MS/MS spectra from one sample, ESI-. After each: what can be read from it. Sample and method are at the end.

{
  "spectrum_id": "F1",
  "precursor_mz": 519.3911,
  "peaks": [[473.386, 100, "C27H53O6- (loss of CH2O2)"], [474.386, 24], [475.379, 11]]
}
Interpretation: Best ion formula, uncertain: C28H55O8-. Confidence 0.72. Observed at 10.9 min.

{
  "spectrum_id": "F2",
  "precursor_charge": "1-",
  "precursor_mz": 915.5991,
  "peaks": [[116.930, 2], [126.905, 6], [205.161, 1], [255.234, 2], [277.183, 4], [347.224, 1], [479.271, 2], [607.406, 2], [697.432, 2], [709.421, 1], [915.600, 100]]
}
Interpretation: Best ion formula, uncertain: C56H83O10-. This scan alone may not settle the call. Observed at 11.0 min.

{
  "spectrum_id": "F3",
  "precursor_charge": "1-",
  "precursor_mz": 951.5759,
  "peaks": [[311.298, 4], [474.384, 3], [618.482, 7, "C45H62O-•"], [619.477, 6], [620.489, 4], [787.673, 4], [913.422, 4], [915.601, 9, "C56H83O10- (loss of HCl)"], [916.597, 6], [951.576, 100, "C56H84ClO10- (precursor)"]]
}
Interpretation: [M+Cl]- of C56H84O10; best candidate, uncertain: CC(C)(C)c1cc(CCC(=O)OCC(CO)(COC(=O)CCc2cc(C(C)(C)C)c(O)c(C(C)(C)C)c2)COC(=O)CCc2cc(C(C)(C)C)c(O)c(C(C)(C)C)c2)cc(C(C)(C)C)c1O. This ion alone may not settle the call. Confidence 0.60. Observed at 11.0 min.

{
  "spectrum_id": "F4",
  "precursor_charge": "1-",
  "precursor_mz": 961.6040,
  "peaks": [[116.928, 8], [126.852, 4], [126.905, 21], [915.596, 100, "C49H88O13P- (loss of CH2O2)"], [916.604, 57, "C49H89O13P-•"], [917.602, 20], [961.604, 5, "C50H90O15P- (precursor)"]]
}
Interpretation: Best ion formula, uncertain: C50H90O15P-. Confidence 0.59. Observed at 11.0 min.

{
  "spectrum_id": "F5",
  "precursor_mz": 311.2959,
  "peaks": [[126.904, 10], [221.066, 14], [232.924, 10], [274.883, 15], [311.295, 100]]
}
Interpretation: Composition C20H39O2-; not identified further. This scan alone may not settle the call. Observed at 11.0 min.

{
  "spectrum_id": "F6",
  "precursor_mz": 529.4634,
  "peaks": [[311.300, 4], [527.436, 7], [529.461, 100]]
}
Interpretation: Best ion formula, uncertain: C35H61O3-. This scan alone may not settle the call. Observed at 11.0 min.

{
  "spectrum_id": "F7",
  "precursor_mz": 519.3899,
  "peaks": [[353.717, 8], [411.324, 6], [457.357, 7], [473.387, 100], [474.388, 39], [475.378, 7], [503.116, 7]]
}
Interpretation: Best ion formula, uncertain: C28H55O8-. This scan alone may not settle the call. Observed at 11.0 min.

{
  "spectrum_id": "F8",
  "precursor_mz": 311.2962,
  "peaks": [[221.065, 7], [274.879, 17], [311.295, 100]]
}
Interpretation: Composition C20H39O2-; not identified further. This scan alone may not settle the call. Observed at 11.0 min.

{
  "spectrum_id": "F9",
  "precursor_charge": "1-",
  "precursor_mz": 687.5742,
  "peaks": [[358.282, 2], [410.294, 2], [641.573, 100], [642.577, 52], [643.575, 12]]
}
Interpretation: Likely inorganic or metal-containing ion. Confidence 0.80. Observed at 11.1 min.

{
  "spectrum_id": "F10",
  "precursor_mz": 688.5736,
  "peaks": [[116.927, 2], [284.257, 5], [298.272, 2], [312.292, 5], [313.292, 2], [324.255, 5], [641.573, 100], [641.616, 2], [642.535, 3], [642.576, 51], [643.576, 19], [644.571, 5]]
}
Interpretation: Likely inorganic or metal-containing ion. Confidence 0.80. Observed at 11.1 min.

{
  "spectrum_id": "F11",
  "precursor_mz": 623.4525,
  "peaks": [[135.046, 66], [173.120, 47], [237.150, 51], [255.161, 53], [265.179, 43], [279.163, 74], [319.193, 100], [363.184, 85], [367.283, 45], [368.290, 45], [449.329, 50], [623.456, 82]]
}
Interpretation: Best ion formula, uncertain: C36H63O8-. This scan alone may not settle the call. Observed at 11.2 min.

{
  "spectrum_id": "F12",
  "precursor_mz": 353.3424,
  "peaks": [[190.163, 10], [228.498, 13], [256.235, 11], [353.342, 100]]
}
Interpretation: Best ion formula, uncertain: C23H45O2-. This scan alone may not settle the call. Observed at 11.2 min.

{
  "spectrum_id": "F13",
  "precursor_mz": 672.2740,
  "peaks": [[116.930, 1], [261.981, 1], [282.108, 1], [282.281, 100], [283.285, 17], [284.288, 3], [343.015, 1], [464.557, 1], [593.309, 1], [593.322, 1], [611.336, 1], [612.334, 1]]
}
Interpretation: No formula scored well. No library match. Observed at 11.2 min.

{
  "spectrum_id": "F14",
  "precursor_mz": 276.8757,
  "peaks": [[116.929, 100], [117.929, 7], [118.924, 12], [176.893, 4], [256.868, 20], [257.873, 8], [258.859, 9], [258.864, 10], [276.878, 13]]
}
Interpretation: Likely inorganic or metal-containing ion. Confidence 0.80. Observed at 11.7 min.

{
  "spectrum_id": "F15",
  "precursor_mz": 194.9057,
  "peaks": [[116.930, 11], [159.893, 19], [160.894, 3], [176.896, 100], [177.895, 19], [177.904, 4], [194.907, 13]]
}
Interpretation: Likely inorganic or metal-containing ion. Confidence 0.80. Observed at 12.0 min.

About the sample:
Organism: Asparagopsis taxiformis
MS platform: Bruker timsTOF
Preparation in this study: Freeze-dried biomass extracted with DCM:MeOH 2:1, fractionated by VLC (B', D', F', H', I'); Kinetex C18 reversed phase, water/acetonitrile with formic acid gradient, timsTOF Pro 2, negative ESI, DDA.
Material: gametophyte thalli
Sampling year: 2021
Time: Winter
Sample metadata: temp: 20; fractiontype: D'
Dataset: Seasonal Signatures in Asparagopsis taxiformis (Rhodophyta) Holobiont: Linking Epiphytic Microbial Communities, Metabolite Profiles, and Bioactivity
